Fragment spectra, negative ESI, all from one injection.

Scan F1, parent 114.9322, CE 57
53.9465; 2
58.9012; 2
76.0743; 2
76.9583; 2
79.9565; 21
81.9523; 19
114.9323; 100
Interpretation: Likely inorganic or metal-containing ion. (p = 0.65). Retention 184 s.

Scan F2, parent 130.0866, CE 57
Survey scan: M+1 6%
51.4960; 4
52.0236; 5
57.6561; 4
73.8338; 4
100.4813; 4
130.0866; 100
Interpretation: Tentative composition C6H12NO2-. A better scan would help confirm this. Retention 184 s.

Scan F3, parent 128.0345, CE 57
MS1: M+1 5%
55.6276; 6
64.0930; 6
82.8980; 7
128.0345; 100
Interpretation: Tentative composition C5H6NO3-. A better scan would help confirm this. Retention 184 s.

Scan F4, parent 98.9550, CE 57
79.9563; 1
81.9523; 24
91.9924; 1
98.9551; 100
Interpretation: Likely inorganic or metal-containing ion. A better scan would help confirm this. (p = 0.78). Retention 184 s.

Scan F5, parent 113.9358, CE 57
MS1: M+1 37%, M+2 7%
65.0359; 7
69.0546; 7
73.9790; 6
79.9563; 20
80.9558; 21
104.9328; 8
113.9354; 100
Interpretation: Likely inorganic or metal-containing ion. (p = 0.80). Retention 185 s.

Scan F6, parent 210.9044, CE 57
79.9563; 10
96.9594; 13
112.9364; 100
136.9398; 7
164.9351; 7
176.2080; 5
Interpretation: Likely inorganic or metal-containing ion. (p = 0.80). Retention 185 s.

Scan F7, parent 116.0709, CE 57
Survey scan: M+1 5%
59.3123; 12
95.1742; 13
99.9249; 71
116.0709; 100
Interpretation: Tentative composition C5H10NO2-. A better scan would help confirm this. Retention 185 s.

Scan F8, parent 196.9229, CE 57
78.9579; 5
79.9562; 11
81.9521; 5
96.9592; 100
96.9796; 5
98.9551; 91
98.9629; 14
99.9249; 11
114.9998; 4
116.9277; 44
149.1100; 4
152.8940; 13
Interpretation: Likely inorganic or metal-containing ion. (p = 0.80). Retention 185 s.

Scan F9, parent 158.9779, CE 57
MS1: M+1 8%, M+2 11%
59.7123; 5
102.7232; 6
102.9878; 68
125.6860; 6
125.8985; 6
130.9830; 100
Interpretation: Probably not a sample metabolite as such: magnesium adduct ion, MgC3H3O6-. A better scan would help confirm this. (p = 0.84). Retention 185 s.

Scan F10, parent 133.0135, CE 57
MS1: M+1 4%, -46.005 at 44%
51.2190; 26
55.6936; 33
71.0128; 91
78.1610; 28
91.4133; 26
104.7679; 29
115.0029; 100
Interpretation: The ion is C4H5O5-. (p = 0.92). Retention 186 s.
Assigned peaks: m/z 71.0128 C3H3O2- | m/z 115.0029 C4H3O4-

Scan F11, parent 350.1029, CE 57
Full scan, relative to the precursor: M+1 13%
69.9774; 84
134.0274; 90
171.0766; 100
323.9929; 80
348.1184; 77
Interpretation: Tentative composition C20H16NO5-. A better scan would help confirm this. Much of the strong signal is not assigned to this ion. Retention 186 s.

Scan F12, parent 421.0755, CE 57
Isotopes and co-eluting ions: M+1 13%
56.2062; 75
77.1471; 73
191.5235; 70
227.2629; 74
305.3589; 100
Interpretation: Tentative composition C12H22O14P-. A better scan would help confirm this. Much of the strong signal is not assigned to this ion. Retention 186 s.

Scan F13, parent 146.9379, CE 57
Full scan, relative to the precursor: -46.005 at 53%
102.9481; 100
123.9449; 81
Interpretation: Probably not a sample metabolite as such: iron adduct ion, FeC2H3O4-. A better scan would help confirm this. (p = 0.94). Retention 187 s.

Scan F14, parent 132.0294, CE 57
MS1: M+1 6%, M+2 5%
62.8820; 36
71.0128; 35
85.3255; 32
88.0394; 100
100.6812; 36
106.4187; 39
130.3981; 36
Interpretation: The ion is C4H6NO4-. A better scan would help confirm this. Much of the strong signal is not assigned to this ion. Retention 187 s.

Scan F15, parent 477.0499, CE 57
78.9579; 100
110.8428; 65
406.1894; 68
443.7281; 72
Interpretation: Likely inorganic or metal-containing ion. (p = 0.65). Retention 189 s.

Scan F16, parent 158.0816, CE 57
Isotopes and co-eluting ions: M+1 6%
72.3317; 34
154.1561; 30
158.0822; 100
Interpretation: Tentative composition C7H12NO3-. A better scan would help confirm this. Retention 189 s.

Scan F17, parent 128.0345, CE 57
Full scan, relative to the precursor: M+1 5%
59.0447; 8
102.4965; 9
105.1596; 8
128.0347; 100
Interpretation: Tentative composition C5H6NO3-. A better scan would help confirm this. Retention 189 s.

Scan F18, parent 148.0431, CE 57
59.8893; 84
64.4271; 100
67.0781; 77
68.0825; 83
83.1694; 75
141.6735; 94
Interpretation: Tentative composition C5H10NO2S-. Much of the strong signal is not assigned to this ion. Retention 189 s.

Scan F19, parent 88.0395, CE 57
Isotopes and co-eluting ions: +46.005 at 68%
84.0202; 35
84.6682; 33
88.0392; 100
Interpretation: Tentative composition C3H6NO2-. Possibly formed in the source. Retention 189 s.

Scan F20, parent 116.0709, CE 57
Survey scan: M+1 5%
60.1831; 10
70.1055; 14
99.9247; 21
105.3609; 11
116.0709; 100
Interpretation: The ion is C5H10NO2-. A better scan would help confirm this. Retention 189 s.

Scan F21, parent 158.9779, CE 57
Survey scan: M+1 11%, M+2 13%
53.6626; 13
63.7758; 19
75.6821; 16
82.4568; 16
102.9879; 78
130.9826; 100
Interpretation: Probably not a sample metabolite as such: magnesium adduct ion, MgC3H3O6-. A better scan would help confirm this. (p = 0.84). Retention 190 s.

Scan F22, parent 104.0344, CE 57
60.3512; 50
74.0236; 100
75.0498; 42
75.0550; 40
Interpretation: Tentative composition C3H6NO3-. Much of the strong signal is not assigned to this ion. Retention 190 s.

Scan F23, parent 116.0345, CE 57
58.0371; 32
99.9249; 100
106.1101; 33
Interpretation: Tentative composition C4H6NO3-. The spectrum may be mixed. Retention 190 s.

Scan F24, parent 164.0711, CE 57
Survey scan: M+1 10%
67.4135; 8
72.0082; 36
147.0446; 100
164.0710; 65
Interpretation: Best structure, with high confidence: Phenylalanine, NC(Cc1ccccc1)C(=O)O (C9H11NO2, [M-H]-). Class: Carboxylic acids and derivatives. (p = 0.97). Retention 190 s.
Possible structures for C9H11NO2 [M-H]- (probability): Phenylalanine, NC(Cc1ccccc1)C(=O)O 97% | not listed 3%
Assigned peaks: m/z 72.0082 C2H2NO2- | m/z 147.0446 C9H7O2- | m/z 164.0710 C9H10NO2- precursor

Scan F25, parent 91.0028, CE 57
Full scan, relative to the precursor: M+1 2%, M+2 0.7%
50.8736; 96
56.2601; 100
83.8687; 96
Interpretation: Tentative composition C2H3O4-. Possibly formed in the source. Much of the strong signal is not assigned to this ion. Retention 191 s.

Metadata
Mass spectrometer: Thermo Q Exactive HF hybrid Orbitrap
Study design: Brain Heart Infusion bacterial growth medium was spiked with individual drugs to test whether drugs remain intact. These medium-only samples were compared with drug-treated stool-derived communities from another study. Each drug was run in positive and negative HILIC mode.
Material: bacterial growth medium
Run type: medium control
Dose: 20 µM
Medium: Brain Heart Infusion
Treatment: Rizatriptanbenzoate
Dataset: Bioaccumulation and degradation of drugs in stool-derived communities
